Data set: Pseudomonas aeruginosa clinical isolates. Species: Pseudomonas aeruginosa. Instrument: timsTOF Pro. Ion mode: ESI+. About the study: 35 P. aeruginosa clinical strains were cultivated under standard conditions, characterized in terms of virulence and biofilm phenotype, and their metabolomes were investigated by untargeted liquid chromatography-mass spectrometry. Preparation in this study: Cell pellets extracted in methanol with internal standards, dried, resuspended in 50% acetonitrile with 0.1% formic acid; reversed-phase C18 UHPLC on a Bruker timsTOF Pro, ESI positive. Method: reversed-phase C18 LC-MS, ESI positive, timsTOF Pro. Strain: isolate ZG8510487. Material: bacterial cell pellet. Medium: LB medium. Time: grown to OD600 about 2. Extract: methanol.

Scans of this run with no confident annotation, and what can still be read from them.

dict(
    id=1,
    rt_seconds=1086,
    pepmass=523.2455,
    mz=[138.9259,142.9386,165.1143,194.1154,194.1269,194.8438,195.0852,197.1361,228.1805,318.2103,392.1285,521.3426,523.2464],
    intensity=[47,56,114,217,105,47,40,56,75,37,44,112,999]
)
Ion formula C29H40KO6+; adduct and structure open. Another ion of the same compound would help confirm this.

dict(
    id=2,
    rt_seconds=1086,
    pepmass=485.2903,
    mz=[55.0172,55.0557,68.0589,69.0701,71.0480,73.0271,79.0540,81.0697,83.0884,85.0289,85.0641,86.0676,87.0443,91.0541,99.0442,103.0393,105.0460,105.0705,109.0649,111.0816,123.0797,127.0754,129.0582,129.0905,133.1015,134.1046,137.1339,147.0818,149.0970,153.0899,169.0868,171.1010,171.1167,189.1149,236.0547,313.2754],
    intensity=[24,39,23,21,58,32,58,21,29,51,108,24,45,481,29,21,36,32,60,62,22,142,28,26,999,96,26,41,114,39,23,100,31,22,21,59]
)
[M+H]+ of C29H40O6, probably CCCc1ccc(C2OC(C(O)CO)C3OC(c4ccc(CCC)cc4)OC(CCC)C3O2)cc1. Likely class: Benzene and substituted derivatives. Confidence 0.71.
Ranked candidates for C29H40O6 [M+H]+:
- CCCc1ccc(C2OC(C(O)CO)C3OC(c4ccc(CCC)cc4)OC(CCC)C3O2)cc1, p=0.71
- not listed, p=0.29
Fragment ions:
- 79.0540 C6H7+
- 85.0289 C4H5O2+
- 85.0641 C5H9O+
- 87.0443 C4H7O2+
- 91.0541 C7H7+ benzyl/tropylium
- 109.0649 C7H9O+
- 127.0754 C7H11O2+
- 133.1015 C10H13+
- 149.0970 C10H13O+
- 171.1010 C9H15O3+

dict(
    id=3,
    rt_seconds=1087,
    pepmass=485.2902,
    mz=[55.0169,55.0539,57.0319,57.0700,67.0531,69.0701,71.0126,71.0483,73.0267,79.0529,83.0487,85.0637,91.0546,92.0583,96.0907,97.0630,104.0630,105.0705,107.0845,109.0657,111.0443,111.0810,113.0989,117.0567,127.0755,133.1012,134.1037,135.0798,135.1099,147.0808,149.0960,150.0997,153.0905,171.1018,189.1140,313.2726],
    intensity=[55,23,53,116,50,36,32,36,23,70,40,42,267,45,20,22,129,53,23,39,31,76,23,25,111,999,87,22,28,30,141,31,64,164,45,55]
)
[M+H]+ of C29H40O6, probably CCCc1ccc(C2OC(C(O)CO)C3OC(c4ccc(CCC)cc4)OC(CCC)C3O2)cc1. Likely class: Benzene and substituted derivatives. Confidence 0.71.
Ranked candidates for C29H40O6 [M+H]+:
- CCCc1ccc(C2OC(C(O)CO)C3OC(c4ccc(CCC)cc4)OC(CCC)C3O2)cc1, p=0.71
- not listed, p=0.29
Fragment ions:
- 57.0700 C4H9+
- 91.0546 C7H7+ benzyl/tropylium
- 104.0630 C8H8+•
- 105.0705 C8H9+
- 111.0810 C7H11O+
- 127.0755 C7H11O2+
- 133.1012 C10H13+
- 149.0960 C10H13O+
- 153.0905 C9H13O2+
- 171.1018 C9H15O3+

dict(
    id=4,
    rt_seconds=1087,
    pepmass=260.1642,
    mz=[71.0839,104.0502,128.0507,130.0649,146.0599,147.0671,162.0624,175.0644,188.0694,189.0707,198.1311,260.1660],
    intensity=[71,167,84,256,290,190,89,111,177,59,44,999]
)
Tentatively 2-heptyl-3-hydroxy-4(1H)-Quinolone, CCCCCCCc1nc2ccccc2c(O)c1O (C16H21NO2, [M+H]+). A better scan would help confirm this. Confidence 0.53.
Ranked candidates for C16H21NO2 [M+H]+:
- 2-heptyl-3-hydroxy-4(1H)-Quinolone, CCCCCCCc1nc2ccccc2c(O)c1O, p=0.53
- not listed, p=0.47
Fragment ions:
- 104.0502 C7H6N+
- 130.0649 C9H8N+
- 146.0599 C9H8NO+
- 147.0671 C9H9NO+•
- 260.1660 precursor

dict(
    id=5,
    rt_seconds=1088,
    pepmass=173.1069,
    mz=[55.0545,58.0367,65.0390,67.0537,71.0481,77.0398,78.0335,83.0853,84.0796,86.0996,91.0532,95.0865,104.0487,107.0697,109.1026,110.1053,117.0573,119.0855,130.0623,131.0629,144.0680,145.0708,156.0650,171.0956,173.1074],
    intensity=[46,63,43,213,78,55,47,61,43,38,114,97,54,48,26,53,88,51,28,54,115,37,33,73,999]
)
Tentative composition C11H13N2+.

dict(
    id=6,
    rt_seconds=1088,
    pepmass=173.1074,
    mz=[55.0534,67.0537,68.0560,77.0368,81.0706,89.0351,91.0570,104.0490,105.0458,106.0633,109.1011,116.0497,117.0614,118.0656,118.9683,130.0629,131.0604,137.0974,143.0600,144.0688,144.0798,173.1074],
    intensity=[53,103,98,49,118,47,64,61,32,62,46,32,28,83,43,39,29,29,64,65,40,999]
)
Tentative composition C11H13N2+. Confidence 0.87.
Fragment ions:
- 55.0534 C4H7+
- 67.0537 C5H7+
- 81.0706 C6H9+
- 104.0490 C7H6N+
- 105.0458 C6H5N2+
- 116.0497 C8H6N+
- 118.0656 C8H8N+
- 131.0604 C8H7N2+
- 143.0600 C9H7N2+
- 144.0688 C9H8N2+•
- 173.1074 precursor

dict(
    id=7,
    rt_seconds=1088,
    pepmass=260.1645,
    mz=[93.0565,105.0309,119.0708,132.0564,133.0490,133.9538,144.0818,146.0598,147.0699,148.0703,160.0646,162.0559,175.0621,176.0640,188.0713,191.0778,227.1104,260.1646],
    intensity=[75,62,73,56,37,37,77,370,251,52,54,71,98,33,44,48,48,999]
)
Tentatively 2-heptyl-3-hydroxy-4(1H)-Quinolone, CCCCCCCc1nc2ccccc2c(O)c1O (C16H21NO2, [M+H]+). A better scan would help confirm this. Confidence 0.53.
Ranked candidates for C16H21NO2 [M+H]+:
- 2-heptyl-3-hydroxy-4(1H)-Quinolone, CCCCCCCc1nc2ccccc2c(O)c1O, p=0.53
- not listed, p=0.47
Fragment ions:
- 93.0565 C6H7N+•
- 132.0564 C9H8O+•
- 144.0818 C10H10N+
- 146.0598 C9H8NO+
- 162.0559 C9H8NO2+
- 175.0621 C10H9NO2+•
- 188.0713 C11H10NO2+
- 260.1646 precursor

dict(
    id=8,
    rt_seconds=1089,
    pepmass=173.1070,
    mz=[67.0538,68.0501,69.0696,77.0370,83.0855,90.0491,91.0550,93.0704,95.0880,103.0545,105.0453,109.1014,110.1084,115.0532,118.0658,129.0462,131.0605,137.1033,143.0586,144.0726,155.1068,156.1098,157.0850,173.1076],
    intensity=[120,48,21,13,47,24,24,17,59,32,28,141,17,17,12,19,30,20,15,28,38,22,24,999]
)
Ion formula C11H13N2+; adduct and structure open.
